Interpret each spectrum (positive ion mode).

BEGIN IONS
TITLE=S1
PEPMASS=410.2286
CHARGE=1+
111.044 83 C6H7O2+
149.071 91 C8H9N2O+
155.070 502
173.081 64
175.050 91 C9H7N2O2+
193.097 91 C10H13N2O2+
213.102 173 C13H13N2O+ (loss of C7H19NO5)
215.118 85 C13H15N2O+ (loss of C7H17NO5)
217.107 63 C10H17O5+ (loss of C10H15N3O)
231.112 64 C13H15N2O2+ (loss of C7H17NO4)
241.097 89
259.108 533
260.111 108
277.155 72 C15H21N2O3+ (loss of C5H11NO3)
321.144 69 C16H21N2O5+ (loss of C4H11NO)
347.160 61 C18H23N2O5+ (loss of C2H9NO)
365.170 999 C18H25N2O6+ (loss of C2H7N)
366.174 256
END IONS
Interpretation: Tentative composition C20H32N3O6+. Elutes at 178 s.

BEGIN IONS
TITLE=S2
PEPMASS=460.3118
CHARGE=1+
87.046 24
89.060 176 C4H9O2+
103.076 999 C5H11O2+
104.080 62
123.092 312
133.086 147
147.102 395 C7H15O3+
148.105 31
149.071 77
177.115 41
182.193 22
271.155 42
297.141 20
314.167 22
460.311 86 precursor
END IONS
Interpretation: Tentatively COCCOCCOCCOCCOCCOCCOCCOCCOCCOC (C20H42O10, [M+NH4]+). Likely class: Organooxygen compounds. Elutes at 178 s.
Ranked candidates for C20H42O10 [M+NH4]+: 66% COCCOCCOCCOCCOCCOCCOCCOCCOCCOC; 34% not listed

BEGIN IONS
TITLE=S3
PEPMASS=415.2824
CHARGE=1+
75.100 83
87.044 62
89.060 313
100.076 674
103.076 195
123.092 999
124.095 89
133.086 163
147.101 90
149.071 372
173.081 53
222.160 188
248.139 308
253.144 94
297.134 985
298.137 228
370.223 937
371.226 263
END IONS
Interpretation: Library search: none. Formula: undetermined. Losses from the precursor: C2H7N to 370.223. Small ions: 89.060 C4H9O2+, 87.044 C4H7O2+. Often a marker: 89.060 (polyethylene glycol unit); isomers are possible. Elutes at 175 s.

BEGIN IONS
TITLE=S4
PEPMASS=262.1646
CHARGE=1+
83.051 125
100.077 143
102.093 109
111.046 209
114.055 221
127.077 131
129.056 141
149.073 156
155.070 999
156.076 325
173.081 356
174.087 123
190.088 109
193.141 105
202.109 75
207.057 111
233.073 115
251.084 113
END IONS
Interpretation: Tentative composition C12H24NO5+. Some main peaks are unassigned, so the spectrum may be mixed. Elutes at 177 s.

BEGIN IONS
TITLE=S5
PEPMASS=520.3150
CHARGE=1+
87.044 30
89.060 50 C4H9O2+
95.016 119 C2H7O2S+
103.076 999 C5H11O2+
104.079 59
117.091 40
121.032 54 C4H9O2S+
133.086 39
135.047 49 C5H11O2S+
145.067 28
147.047 356 C6H11O2S+
147.101 273 C7H15O3+
148.048 29
148.105 29
165.058 64 C6H13O3S+
179.073 46 C7H15O3S+
191.073 192 C8H15O3S+
235.099 84
END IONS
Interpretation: Tentative composition C22H50NO10S+. Elutes at 174 s.

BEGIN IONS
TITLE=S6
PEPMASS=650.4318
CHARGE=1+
87.045 129 C4H7O2+
89.060 921 C4H9O2+
90.064 41
103.076 999 C5H11O2+
104.079 57
107.072 33
117.091 63 C6H13O2+
131.070 52 C6H11O3+
133.086 687
134.091 57
147.102 441 C7H15O3+
148.107 31
175.099 34
177.112 235 C8H17O4+
221.141 34
605.376 86 C27H57O14+ (loss of C2H7N)
606.388 37
650.432 411 precursor
END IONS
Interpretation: C29H64NO14+; most likely C29H60O14 as [M+NH4]+. No structure assigned. Likely class: Organooxygen compounds. Elutes at 176 s.
Ranked candidates for C29H60O14 [M+NH4]+: 30% CCOCCOCCOCCOCCOCCOCCOCCOCCOCCOCCOCCOCCOCCOC; 70% not listed

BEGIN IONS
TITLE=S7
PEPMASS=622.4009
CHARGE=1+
87.045 141 C4H7O2+
89.060 947 C4H9O2+
90.063 40
103.076 999 C5H11O2+
104.079 58
117.091 56 C6H13O2+
131.070 40
133.086 640
134.089 41
147.101 375 C7H15O3+
148.105 30
175.097 24
177.112 181 C8H17O4+
221.138 27
605.374 45 C27H57O14+ (loss of NH3)
622.400 35 precursor
END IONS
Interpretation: Tentatively COCCOCCOCCOCCOCCOCCOCCOCCOCCOCCOCCOCCOCCO (C27H56O14, [M+NH4]+). Likely class: Organooxygen compounds. Elutes at 175 s.
Ranked candidates for C27H56O14 [M+NH4]+: 65% COCCOCCOCCOCCOCCOCCOCCOCCOCCOCCOCCOCCOCCO; 35% not listed

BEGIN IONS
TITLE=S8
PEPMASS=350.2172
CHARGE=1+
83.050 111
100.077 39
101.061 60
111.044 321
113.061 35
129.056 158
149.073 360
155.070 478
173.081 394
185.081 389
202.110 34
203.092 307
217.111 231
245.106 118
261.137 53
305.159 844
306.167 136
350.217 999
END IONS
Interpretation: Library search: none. Tentative formulas, best first: C16H32NO7+ 0.57. If C16H32NO7+: fragments: 305.159 C14H25O7+, 203.092 C9H15O5+, 202.110 C9H16NO4+, 185.081 C9H13O4+, 129.056 C6H9O3+, 113.061 C6H9O2+, 111.044 C6H7O2+, 101.061 C5H9O2+, 83.050 C5H7O+. Losses from the precursor: C2H7N to 305.159. Elutes at 178 s.

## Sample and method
Source: Homo sapiens
Acquired on: Q Exactive
Preparation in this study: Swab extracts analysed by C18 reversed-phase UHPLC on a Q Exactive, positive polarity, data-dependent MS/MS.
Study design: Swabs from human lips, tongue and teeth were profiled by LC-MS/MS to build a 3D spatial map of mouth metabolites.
Material: mouth swab
Method: C18 RP-UHPLC, Q Exactive, positive mode
Data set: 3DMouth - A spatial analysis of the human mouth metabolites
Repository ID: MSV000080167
